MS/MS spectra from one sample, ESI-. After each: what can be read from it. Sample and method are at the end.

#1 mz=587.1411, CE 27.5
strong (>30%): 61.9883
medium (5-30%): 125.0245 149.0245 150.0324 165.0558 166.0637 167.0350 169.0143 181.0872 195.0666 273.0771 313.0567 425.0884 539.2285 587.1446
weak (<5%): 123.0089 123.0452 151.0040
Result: Best ion formula, uncertain: C28H27O14-.

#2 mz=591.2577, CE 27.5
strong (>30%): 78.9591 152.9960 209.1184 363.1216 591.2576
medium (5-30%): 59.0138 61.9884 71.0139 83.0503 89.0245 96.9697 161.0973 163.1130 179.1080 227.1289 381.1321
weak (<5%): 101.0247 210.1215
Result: Best ion formula, uncertain: C27H44O12P-. Estimated probability 0.51.
Annotated peaks: m/z 59.0138 C2H3O2-; m/z 71.0139 C3H3O2-; m/z 78.9591 O3P-; m/z 83.0503 C5H7O-; m/z 89.0245 C3H5O3-; m/z 96.9697 H2O4P-; m/z 101.0247 C4H5O3-; m/z 152.9960 C3H6O5P-; m/z 161.0973 C11H13O-; m/z 163.1130 C11H15O-; m/z 179.1080 C11H15O2-; m/z 209.1184 C12H17O3-; m/z 227.1289 C12H19O4-; m/z 363.1216 C15H24O8P-; m/z 381.1321 C15H26O9P-; m/z 591.2576 precursor

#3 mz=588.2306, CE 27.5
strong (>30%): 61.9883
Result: Candidate ion formulas, none certain: C26H38NO14- 0.87; C30H39ClN3O5S- 0.09.

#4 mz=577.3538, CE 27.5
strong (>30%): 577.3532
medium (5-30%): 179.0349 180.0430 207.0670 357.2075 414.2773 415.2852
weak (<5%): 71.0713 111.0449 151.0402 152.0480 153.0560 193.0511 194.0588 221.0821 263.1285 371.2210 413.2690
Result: Fragments with one fitting formula: 153.0560 C8H9O3-.

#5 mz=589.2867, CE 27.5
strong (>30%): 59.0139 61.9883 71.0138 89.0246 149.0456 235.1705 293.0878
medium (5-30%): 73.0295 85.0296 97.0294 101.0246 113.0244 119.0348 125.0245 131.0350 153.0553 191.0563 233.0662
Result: Best ion formula, uncertain: C28H45O13-. Estimated probability 0.66.
Annotated peaks: m/z 59.0139 C2H3O2-; m/z 71.0138 C3H3O2-; m/z 73.0295 C3H5O2-; m/z 85.0296 C4H5O2-; m/z 89.0246 C3H5O3-; m/z 97.0294 C5H5O2-; m/z 101.0246 C4H5O3-; m/z 113.0244 C5H5O3-; m/z 119.0348 C4H7O4-; m/z 125.0245 C6H5O3-; m/z 131.0350 C5H7O4-; m/z 149.0456 C5H9O5-; m/z 153.0553 C8H9O3-; m/z 191.0563 C7H11O6-; m/z 233.0662 C9H13O7-; m/z 235.1705 C15H23O2-; m/z 293.0878 C11H17O9-

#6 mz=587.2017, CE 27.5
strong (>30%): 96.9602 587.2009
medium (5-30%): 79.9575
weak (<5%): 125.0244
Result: Candidate ion formulas, none certain: C23H39O15S- 0.16.

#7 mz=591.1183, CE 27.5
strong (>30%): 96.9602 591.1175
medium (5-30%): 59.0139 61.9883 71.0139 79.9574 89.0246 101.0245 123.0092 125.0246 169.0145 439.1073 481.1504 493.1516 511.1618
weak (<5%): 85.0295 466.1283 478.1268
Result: Mass differences fit SO3 to 511.1618. Fragments with one fitting formula: 125.0246 C6H5O3-, 101.0245 C4H5O3-, 89.0246 C3H5O3-, 71.0139 C3H3O2-, 59.0139 C2H3O2-.

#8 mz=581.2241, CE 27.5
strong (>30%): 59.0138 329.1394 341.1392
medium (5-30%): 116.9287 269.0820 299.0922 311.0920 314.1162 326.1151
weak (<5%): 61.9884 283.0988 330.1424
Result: Best ion formula, uncertain: C28H37O13-. Estimated probability 0.83.
Annotated peaks: m/z 59.0138 C2H3O2-; m/z 269.0820 C16H13O4-; m/z 299.0922 C17H15O5-; m/z 314.1162 C18H18O5-•; m/z 329.1394 C19H21O5-; m/z 341.1392 C20H21O5-

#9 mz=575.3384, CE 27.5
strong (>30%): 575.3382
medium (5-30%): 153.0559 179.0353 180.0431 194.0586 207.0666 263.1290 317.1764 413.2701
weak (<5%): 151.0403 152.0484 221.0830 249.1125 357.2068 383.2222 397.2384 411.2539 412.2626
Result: Candidate ion formulas, none certain: C36H47O6- 0.83. Top candidate: [M-H]- of C36H48O6. If C36H47O6-: peaks explained: 413.2701 C26H37O4-, 411.2539 C26H35O4-, 397.2384 C25H33O4-, 357.2068 C22H29O4-, 317.1764 C19H25O4-, 263.1290 C15H19O4-, 221.0830 C12H13O4-, 207.0666 C11H11O4-, 179.0353 C9H7O4-, 153.0559 C8H9O3-, 151.0403 C8H7O3-.

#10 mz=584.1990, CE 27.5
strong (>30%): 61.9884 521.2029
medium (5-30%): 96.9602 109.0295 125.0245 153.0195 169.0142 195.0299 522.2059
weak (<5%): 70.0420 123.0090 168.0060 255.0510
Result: Candidate ion formulas, none certain: C26H34NO14- 0.89. If C26H34NO14-: peaks explained: 255.0510 C11H11O7-, 195.0299 C9H7O5-, 169.0142 C7H5O5-, 153.0195 C7H5O4-, 125.0245 C6H5O3-, 109.0295 C6H5O2-.

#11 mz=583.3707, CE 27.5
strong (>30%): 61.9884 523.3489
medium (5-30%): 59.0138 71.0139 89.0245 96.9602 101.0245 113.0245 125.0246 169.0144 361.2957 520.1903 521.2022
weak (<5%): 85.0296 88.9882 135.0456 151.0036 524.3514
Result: Fragments with one fitting formula: 125.0246 C6H5O3-, 113.0245 C5H5O3-, 101.0245 C4H5O3-, 89.0245 C3H5O3-, 71.0139 C3H3O2-, 59.0138 C2H3O2-.

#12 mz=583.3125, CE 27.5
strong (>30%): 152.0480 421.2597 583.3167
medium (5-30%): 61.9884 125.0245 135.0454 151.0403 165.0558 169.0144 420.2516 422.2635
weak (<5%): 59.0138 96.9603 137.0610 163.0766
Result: Best ion formula, uncertain: C30H47O11-. Estimated probability 0.63.
Annotated peaks: m/z 125.0245 C6H5O3-; m/z 135.0454 C8H7O2-; m/z 151.0403 C8H7O3-; m/z 152.0480 C8H8O3-•; m/z 163.0766 C10H11O2-; m/z 165.0558 C9H9O3-; m/z 169.0144 C7H5O5-; m/z 420.2516 C24H36O6-•; m/z 421.2597 C24H37O6-; m/z 583.3167 precursor

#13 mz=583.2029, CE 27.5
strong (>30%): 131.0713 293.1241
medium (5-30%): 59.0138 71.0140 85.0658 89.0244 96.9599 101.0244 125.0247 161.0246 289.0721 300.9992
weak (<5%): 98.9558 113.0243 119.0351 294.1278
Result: C27H35O14-; most likely C27H36O14 as [M-H]-. No structure assigned. Estimated probability 0.83.
Annotated peaks: m/z 59.0138 C2H3O2-; m/z 71.0140 C3H3O2-; m/z 85.0658 C5H9O-; m/z 89.0244 C3H5O3-; m/z 101.0244 C4H5O3-; m/z 125.0247 C6H5O3-; m/z 131.0713 C6H11O3-; m/z 161.0246 C9H5O3-; m/z 289.0721 C15H13O6-; m/z 293.1241 C12H21O8-

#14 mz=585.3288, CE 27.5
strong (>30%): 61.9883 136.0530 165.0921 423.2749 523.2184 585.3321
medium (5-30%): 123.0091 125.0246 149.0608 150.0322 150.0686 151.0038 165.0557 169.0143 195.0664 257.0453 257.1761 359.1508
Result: Fragments with one fitting formula: 125.0246 C6H5O3-.

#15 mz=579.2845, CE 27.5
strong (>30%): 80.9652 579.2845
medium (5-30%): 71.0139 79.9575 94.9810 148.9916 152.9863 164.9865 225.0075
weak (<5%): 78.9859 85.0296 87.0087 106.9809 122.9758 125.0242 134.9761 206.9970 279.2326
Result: Likely the lipid SQMG 18:2 (C27H48O11S, [M-H]-). Estimated probability 0.85.
Annotated peaks: m/z 71.0139 C3H3O2-; m/z 78.9859 CH3O2S-; m/z 80.9652 HO3S-; m/z 85.0296 C4H5O2-; m/z 87.0087 C3H3O3-; m/z 94.9810 CH3O3S-; m/z 106.9809 C2H3O3S-; m/z 122.9758 C2H3O4S-; m/z 125.0242 C6H5O3-; m/z 134.9761 C3H3O4S-; m/z 148.9916 C4H5O4S-; m/z 152.9863 C3H5O5S-; m/z 164.9865 C4H5O5S-; m/z 206.9970 C6H7O6S-; m/z 225.0075 C6H9O7S-; m/z 279.2326 C18H31O2-; m/z 579.2845 precursor

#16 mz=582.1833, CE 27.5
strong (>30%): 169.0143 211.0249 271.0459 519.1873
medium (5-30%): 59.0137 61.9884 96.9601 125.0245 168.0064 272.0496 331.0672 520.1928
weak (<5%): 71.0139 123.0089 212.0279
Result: Best ion formula, uncertain: C26H32NO14-. Estimated probability 0.51.
Annotated peaks: m/z 59.0137 C2H3O2-; m/z 125.0245 C6H5O3-; m/z 168.0064 C7H4O5-•; m/z 169.0143 C7H5O5-; m/z 211.0249 C9H7O6-; m/z 271.0459 C11H11O8-; m/z 331.0672 C13H15O10-

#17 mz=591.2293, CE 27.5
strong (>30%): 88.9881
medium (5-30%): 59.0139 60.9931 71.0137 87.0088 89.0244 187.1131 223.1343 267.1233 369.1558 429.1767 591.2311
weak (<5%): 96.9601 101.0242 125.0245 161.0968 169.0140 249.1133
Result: Mass differences fit C6H10O5 to 429.1767. Fragments with one fitting formula: 89.0244 C3H5O3-, 87.0088 C3H3O3-, 71.0137 C3H3O2-, 59.0139 C2H3O2-. Possible markers: 89.0244 (lactate).

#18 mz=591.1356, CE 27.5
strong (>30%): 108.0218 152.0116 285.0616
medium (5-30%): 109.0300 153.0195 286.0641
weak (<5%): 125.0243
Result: Best ion formula, uncertain: C27H27O15-. Estimated probability 0.53.
Annotated peaks: m/z 108.0218 C6H4O2-•; m/z 109.0300 C6H5O2-; m/z 152.0116 C7H4O4-•; m/z 153.0195 C7H5O4-; m/z 285.0616 C12H13O8-

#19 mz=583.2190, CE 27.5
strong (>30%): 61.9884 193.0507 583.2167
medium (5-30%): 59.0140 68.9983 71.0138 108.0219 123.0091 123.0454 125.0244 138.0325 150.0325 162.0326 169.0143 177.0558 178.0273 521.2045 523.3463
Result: Fragments with one fitting formula: 125.0244 C6H5O3-, 123.0454 C7H7O2-, 71.0138 C3H3O2-, 59.0140 C2H3O2-.

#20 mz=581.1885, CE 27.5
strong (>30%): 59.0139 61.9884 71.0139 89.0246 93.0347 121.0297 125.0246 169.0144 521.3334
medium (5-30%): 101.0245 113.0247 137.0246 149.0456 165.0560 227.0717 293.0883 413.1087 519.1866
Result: Best ion formula, uncertain: C27H33O14-. Estimated probability 0.63.
Annotated peaks: m/z 59.0139 C2H3O2-; m/z 71.0139 C3H3O2-; m/z 89.0246 C3H5O3-; m/z 93.0347 C6H5O-; m/z 101.0245 C4H5O3-; m/z 113.0247 C5H5O3-; m/z 121.0297 C7H5O2-; m/z 125.0246 C6H5O3-; m/z 137.0246 C7H5O3-; m/z 149.0456 C5H9O5-; m/z 165.0560 C9H9O3-; m/z 169.0144 C7H5O5-; m/z 227.0717 C14H11O3-; m/z 293.0883 C11H17O9-; m/z 413.1087 C18H21O11-; m/z 519.1866 C26H31O11- (CH2O3 lost)

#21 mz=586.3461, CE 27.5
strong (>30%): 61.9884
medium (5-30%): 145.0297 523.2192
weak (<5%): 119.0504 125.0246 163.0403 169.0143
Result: Candidate ion formulas, none certain: C26H52NO13- 0.11.

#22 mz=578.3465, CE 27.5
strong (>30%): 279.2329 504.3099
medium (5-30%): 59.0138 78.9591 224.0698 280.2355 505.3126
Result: Tentatively the lipid LPC 18:2 (C26H50NO7P, [M+CH3COO]-). Estimated probability 0.50.
Annotated peaks: m/z 59.0138 C2H3O2-; m/z 78.9591 O3P-; m/z 224.0698 C7H15NO5P-; m/z 279.2329 C18H31O2-; m/z 504.3099 C25H47NO7P- (C3H6O2 lost)

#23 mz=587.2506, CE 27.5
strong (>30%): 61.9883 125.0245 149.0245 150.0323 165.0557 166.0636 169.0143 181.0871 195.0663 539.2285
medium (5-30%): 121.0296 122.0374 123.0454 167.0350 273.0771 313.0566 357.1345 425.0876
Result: The ion is C31H39O11-. Estimated probability 0.99.
Annotated peaks: m/z 121.0296 C7H5O2-; m/z 122.0374 C7H6O2-•; m/z 123.0454 C7H7O2-; m/z 125.0245 C6H5O3-; m/z 149.0245 C8H5O3-; m/z 150.0323 C8H6O3-•; m/z 165.0557 C9H9O3-; m/z 166.0636 C9H10O3-•; m/z 167.0350 C8H7O4-; m/z 169.0143 C7H5O5-; m/z 181.0871 C10H13O3-; m/z 195.0663 C10H11O4-; m/z 273.0771 C15H13O5-; m/z 313.0566 C13H13O9-; m/z 357.1345 C20H21O6-; m/z 539.2285 C30H35O9- (CH4O2 lost)

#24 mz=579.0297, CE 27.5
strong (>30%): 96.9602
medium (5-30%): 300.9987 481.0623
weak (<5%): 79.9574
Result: Reads as inorganic or metal-containing ion. Estimated probability 0.65.

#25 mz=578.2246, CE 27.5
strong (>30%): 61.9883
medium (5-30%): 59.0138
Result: Fragments with one fitting formula: 59.0138 C2H3O2-. Candidate ion formulas, none certain: C29H40NO7S2- 0.68.

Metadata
Species named by the depositors: Syzygium hancei
Acquired on: Q Exactive
Project: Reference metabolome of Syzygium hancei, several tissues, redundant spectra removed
